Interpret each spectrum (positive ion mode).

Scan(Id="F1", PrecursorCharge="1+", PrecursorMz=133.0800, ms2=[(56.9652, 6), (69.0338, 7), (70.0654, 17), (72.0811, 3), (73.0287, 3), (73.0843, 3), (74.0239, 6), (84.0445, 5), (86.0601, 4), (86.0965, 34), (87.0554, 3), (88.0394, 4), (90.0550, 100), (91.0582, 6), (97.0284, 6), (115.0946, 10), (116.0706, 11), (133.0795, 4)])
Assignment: [M+H]+ of C4H9N3O2; best candidate, uncertain: Creatine, CN(CC(=O)O)C(=N)N. Class: Carboxylic acids and derivatives. The selected precursor is its M+1 isotope peak. Retention 20 s.

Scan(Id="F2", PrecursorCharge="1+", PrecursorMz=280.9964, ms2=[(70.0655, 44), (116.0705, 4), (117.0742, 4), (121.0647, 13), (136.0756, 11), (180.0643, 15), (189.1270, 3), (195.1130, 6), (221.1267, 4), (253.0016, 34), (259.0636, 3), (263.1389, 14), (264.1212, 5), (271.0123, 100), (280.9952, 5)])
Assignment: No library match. Formula: undetermined. Precursor loses CO to 253.0016. Low-mass fragments fit 70.0655 C4H8N+. Commonly read as 70.0655 (proline immonium), though other structures fit. Retention 39 s.

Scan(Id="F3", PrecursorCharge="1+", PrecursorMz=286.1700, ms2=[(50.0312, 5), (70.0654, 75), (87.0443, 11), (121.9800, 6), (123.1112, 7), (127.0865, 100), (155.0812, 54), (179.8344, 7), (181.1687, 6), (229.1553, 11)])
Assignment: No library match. Formula: undetermined. Low-mass fragments fit 127.0865 C6H11N2O+, 70.0654 C4H8N+. Commonly read as 70.0654 (proline immonium), though other structures fit. Retention 68 s.

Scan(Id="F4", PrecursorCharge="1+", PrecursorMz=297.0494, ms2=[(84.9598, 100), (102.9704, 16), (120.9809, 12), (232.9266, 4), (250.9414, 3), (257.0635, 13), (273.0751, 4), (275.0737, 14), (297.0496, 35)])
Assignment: Likely inorganic or metal-containing ion. Retention 114 s.

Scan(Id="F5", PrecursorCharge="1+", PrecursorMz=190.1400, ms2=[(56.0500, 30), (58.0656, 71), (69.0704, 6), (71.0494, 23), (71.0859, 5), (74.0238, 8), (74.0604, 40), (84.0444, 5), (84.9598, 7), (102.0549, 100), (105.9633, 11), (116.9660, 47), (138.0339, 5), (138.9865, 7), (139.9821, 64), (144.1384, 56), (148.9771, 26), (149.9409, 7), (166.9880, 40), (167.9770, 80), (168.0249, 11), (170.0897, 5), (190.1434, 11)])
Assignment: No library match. Formula: undetermined. Retention 135 s.

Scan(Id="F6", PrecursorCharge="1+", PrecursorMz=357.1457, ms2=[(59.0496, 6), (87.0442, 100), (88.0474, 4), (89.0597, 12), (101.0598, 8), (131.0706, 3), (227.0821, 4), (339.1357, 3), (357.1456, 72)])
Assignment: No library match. Tentative formulas, best first: C22H22NaO3+ (score 0.17, explains 69%). Low-mass fragments fit 101.0598 C5H9O2+, 89.0597 C4H9O2+, 87.0442 C4H7O2+, 59.0496 C3H7O+. Retention 174 s.

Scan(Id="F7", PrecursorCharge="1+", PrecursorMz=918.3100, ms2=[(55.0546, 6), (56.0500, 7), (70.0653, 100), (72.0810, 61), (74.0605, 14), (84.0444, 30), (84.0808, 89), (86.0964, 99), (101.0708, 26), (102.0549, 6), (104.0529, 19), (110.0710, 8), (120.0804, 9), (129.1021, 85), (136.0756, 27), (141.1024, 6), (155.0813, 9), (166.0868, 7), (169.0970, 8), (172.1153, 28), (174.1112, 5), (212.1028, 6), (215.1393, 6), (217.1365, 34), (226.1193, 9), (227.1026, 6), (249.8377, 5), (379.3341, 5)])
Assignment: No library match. Formula: undetermined. Low-mass fragments fit 169.0970 C8H13N2O2+, 166.0868 C9H12NO2+, 155.0813 C7H11N2O2+, 141.1024 C7H13N2O+, 136.0756 C8H10NO+, 129.1021 C6H13N2O+, 120.0804 C8H10N+, 110.0710 C5H8N3+, 102.0549 C4H8NO2+, 101.0708 C4H9N2O+, 86.0964 C5H12N+, 84.0808 C5H10N+, 84.0444 C4H6NO+, 74.0605 C3H8NO+, 72.0810 C4H10N+, 70.0653 C4H8N+, 56.0500 C3H6N+, 55.0546 C4H7+. Commonly read as 136.0756 (tyrosine immonium), 86.0964 (leucine or isoleucine immonium), 84.0808 (lysine or pipecolate immonium), though other structures fit. Retention 239 s.

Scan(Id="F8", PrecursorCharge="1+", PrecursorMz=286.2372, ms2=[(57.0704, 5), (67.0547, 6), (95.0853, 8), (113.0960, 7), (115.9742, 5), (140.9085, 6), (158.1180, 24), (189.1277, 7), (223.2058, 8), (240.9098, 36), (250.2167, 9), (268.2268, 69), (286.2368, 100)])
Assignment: Tentative composition C16H32NO3+. Retention 240 s.
Assigned peaks: 57.0704 C4H9+; 67.0547 C5H7+; 95.0853 C7H11+; 113.0960 C7H13O+; 158.1180 C8H16NO2+; 223.2058 C15H27O+ (loss of CH5NO2); 250.2167 C16H28NO+ (loss of 2 H2O); 268.2268 C16H30NO2+ (loss of H2O); 286.2368 precursor

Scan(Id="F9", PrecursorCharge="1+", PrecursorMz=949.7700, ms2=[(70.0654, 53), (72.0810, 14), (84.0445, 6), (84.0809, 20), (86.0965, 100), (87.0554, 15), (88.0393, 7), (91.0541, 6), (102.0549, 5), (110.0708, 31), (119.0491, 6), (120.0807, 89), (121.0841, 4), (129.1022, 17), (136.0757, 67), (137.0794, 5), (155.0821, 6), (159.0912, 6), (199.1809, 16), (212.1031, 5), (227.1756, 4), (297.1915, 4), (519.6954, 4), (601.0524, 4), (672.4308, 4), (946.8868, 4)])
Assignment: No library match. Formula: undetermined. Low-mass fragments fit 159.0912 C10H11N2+, 155.0821 C7H11N2O2+, 136.0757 C8H10NO+, 129.1022 C6H13N2O+, 120.0807 C8H10N+, 110.0708 C5H8N3+, 102.0549 C4H8NO2+, 91.0541 C7H7+, 88.0393 C3H6NO2+, 87.0554 C3H7N2O+, 86.0965 C5H12N+, 84.0809 C5H10N+, 84.0445 C4H6NO+, 72.0810 C4H10N+, 70.0654 C4H8N+. Commonly read as 136.0757 (tyrosine immonium), 120.0807 (phenylalanine immonium), 110.0708 (histidine immonium), though other structures fit. Retention 260 s.

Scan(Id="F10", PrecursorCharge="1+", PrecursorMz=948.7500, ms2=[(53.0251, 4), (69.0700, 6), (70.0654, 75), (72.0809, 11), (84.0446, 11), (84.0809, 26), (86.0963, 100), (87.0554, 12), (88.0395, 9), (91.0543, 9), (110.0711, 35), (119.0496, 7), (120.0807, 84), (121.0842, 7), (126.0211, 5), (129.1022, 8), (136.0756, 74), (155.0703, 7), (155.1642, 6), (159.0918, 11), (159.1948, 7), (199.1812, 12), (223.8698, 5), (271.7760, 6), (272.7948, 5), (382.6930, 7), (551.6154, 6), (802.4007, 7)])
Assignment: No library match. Formula: undetermined. Low-mass fragments fit 159.0918 C10H11N2+, 155.0703 C8H11O3+, 136.0756 C8H10NO+, 129.1022 C6H13N2O+, 120.0807 C8H10N+, 110.0711 C5H8N3+, 91.0543 C7H7+, 88.0395 C3H6NO2+, 87.0554 C3H7N2O+, 86.0963 C5H12N+, 84.0809 C5H10N+, 84.0446 C4H6NO+, 72.0809 C4H10N+, 70.0654 C4H8N+, 69.0700 C5H9+. Commonly read as 136.0756 (tyrosine immonium), 120.0807 (phenylalanine immonium), 110.0711 (histidine immonium), though other structures fit. Retention 291 s.

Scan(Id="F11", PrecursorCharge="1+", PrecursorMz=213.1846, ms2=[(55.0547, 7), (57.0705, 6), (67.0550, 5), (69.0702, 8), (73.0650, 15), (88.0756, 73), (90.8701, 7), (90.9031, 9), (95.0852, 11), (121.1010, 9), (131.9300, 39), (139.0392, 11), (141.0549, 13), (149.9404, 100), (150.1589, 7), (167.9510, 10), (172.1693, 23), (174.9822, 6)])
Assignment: Tentative composition C13H25O2+. Much of the strong signal is not assigned to this ion. Retention 303 s.

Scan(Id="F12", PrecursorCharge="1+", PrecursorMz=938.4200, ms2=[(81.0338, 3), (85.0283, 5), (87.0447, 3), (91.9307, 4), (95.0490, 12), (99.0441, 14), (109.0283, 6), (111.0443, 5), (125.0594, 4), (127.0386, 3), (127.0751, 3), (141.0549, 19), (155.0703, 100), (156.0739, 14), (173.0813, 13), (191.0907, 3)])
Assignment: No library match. Formula: undetermined. Low-mass fragments fit 155.0703 C8H11O3+, 141.0549 C7H9O3+, 109.0283 C6H5O2+, 99.0441 C5H7O2+, 95.0490 C6H7O+, 85.0283 C4H5O2+. Retention 312 s.

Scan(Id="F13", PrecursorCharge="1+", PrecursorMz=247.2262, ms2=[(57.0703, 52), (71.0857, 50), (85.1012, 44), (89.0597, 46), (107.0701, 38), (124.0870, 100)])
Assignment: Composition C14H31O3+; not identified further. Class: Organooxygen compounds. Retention 364 s.
Assigned peaks: 57.0703 C4H9+; 71.0857 C5H11+; 85.1012 C6H13+; 107.0701 C4H11O3+

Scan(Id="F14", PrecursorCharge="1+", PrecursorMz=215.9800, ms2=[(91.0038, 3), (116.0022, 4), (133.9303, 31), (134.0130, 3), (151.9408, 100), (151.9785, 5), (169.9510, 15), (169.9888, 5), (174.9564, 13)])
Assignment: Likely inorganic or metal-containing ion. Retention 443 s.

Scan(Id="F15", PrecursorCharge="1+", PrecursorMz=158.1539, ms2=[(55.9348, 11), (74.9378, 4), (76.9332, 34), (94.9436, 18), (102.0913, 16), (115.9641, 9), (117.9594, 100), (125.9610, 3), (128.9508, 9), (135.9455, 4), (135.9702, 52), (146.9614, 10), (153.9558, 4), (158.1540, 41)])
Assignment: Tentative composition C9H20NO+. Much of the strong signal is not assigned to this ion. Retention 449 s.

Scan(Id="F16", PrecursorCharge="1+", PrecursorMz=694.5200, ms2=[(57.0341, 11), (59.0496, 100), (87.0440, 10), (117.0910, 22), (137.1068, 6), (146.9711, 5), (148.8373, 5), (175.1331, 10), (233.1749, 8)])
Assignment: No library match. Formula: undetermined. Low-mass fragments fit 137.1068 C8H13N2+, 117.0910 C6H13O2+, 87.0440 C4H7O2+, 59.0496 C3H7O+, 57.0341 C3H5O+. Retention 501 s.

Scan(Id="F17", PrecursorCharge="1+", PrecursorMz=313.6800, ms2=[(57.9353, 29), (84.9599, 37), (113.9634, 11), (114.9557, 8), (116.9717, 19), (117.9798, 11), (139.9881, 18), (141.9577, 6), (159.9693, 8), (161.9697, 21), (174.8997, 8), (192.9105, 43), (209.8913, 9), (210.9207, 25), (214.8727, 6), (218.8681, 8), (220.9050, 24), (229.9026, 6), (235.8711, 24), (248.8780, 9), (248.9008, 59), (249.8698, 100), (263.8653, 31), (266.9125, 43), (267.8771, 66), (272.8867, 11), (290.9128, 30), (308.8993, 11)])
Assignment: Likely inorganic or metal-containing ion. Retention 713 s.

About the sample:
Organism or sample type: Homo sapiens
Acquired on: Q Exactive
Extract: 80% methanol
Time: 12:00 h
Material: saliva
Study: SEED - Saliva Dataset
